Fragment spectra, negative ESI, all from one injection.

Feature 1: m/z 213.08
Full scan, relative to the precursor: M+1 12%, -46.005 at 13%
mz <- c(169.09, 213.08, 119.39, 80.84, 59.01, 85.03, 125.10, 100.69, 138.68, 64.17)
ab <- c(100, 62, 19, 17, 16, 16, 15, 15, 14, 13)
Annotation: The ion is C10H13O5-. This scan alone may not settle the call. Estimated probability 0.97. Eluted at 0.5 min. CE 57.

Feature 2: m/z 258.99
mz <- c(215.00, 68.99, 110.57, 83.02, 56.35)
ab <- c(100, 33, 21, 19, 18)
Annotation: C9H7O7S-; most likely C9H8O7S as [M-H]-. No structure assigned. Likely class: Cinnamic acids and derivatives. This scan alone may not settle the call. Estimated probability 0.92. The spectrum may be mixed. Eluted at 0.6 min. CE 57.
Possible structures for C9H8O7S [M-H]- (probability): caffeic acid 3-sulfate, O=C(O)C=Cc1ccc(O)c(OS(=O)(=O)O)c1 0.11 | Caffeic acid 4-O-sulfate, O=C(O)C=Cc1ccc(OS(=O)(=O)O)c(O)c1 0.10 | something else 0.79

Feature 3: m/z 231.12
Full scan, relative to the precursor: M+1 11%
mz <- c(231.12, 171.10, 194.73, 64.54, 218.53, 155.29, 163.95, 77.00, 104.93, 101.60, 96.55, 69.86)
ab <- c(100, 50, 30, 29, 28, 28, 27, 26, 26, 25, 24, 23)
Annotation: The ion is C11H19O5-. This scan alone may not settle the call. Eluted at 0.6 min. CE 57.

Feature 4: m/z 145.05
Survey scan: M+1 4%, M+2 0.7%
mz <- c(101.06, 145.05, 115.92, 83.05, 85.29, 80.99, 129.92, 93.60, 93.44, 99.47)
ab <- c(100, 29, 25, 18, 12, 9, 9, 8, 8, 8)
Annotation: The ion is C6H9O4-. This scan alone may not settle the call. Eluted at 0.7 min. CE 57.

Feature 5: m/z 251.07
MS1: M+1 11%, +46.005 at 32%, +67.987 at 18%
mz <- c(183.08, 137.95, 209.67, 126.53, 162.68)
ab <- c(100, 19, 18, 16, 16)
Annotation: Tentative composition C10H16ClO5-. Another ion of the same compound would help confirm this. Eluted at 0.7 min. CE 57.

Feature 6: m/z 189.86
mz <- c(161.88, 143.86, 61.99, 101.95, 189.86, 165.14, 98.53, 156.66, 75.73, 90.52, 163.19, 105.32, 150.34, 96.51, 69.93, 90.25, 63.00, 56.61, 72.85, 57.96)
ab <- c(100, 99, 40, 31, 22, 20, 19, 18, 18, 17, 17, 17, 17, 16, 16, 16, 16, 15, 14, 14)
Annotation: Likely inorganic or metal-containing ion. This scan alone may not settle the call. Estimated probability 0.78. Eluted at 1.6 min. CE 57.

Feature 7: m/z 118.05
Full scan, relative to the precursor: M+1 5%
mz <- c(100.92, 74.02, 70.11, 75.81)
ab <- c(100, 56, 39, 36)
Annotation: Tentative composition C4H8NO3-. May be an in-source fragment. Eluted at 1.6 min. CE 57.

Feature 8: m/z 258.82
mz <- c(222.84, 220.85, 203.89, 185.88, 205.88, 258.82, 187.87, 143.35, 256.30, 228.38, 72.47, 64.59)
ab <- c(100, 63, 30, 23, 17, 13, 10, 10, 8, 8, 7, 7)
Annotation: Likely inorganic or metal-containing ion. This scan alone may not settle the call. Estimated probability 0.78. Eluted at 2.2 min. CE 57.

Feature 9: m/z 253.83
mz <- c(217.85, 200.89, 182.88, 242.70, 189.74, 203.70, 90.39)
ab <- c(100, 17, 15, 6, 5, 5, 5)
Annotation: Likely inorganic or metal-containing ion. This scan alone may not settle the call. Estimated probability 0.78. Eluted at 2.2 min. CE 57.

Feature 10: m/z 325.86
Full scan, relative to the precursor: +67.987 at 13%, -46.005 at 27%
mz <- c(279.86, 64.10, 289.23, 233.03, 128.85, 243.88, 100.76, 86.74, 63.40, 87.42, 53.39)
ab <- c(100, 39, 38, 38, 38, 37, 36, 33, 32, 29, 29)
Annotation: Likely inorganic or metal-containing ion. This scan alone may not settle the call. Estimated probability 0.78. Eluted at 2.4 min. CE 57.

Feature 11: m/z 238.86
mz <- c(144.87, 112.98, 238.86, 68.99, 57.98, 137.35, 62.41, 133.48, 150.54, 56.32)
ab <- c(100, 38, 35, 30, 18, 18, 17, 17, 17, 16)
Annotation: Likely inorganic or metal-containing ion. This scan alone may not settle the call. Estimated probability 0.78. Eluted at 2.4 min. CE 57.

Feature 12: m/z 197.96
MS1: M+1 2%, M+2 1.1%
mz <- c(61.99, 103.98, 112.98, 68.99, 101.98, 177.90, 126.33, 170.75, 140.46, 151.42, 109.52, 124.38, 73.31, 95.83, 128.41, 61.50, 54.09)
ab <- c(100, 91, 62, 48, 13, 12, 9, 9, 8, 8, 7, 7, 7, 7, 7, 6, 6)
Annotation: Likely inorganic or metal-containing ion. This scan alone may not settle the call. Estimated probability 0.76. Eluted at 2.9 min. CE 57.

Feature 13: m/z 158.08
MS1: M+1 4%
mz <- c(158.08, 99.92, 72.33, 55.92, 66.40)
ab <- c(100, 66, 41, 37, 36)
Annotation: Tentative composition C7H12NO3-. This scan alone may not settle the call. Eluted at 3.0 min. CE 57.

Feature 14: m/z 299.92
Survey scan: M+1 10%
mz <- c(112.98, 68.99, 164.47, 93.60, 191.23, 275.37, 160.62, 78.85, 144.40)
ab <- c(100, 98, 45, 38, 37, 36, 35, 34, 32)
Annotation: Likely inorganic or metal-containing ion. This scan alone may not settle the call. Estimated probability 0.78. Eluted at 3.7 min. CE 57.

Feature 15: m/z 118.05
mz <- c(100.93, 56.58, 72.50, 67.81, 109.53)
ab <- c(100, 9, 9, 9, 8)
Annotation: The ion is C4H8NO3-. This scan alone may not settle the call. The spectrum may be mixed. Eluted at 3.8 min. CE 57.

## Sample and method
Acquired on: Thermo Q Exactive HF hybrid Orbitrap
Study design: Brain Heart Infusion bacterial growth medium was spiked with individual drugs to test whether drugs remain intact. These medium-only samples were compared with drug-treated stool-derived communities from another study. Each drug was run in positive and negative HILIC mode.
Run type: blank
Project: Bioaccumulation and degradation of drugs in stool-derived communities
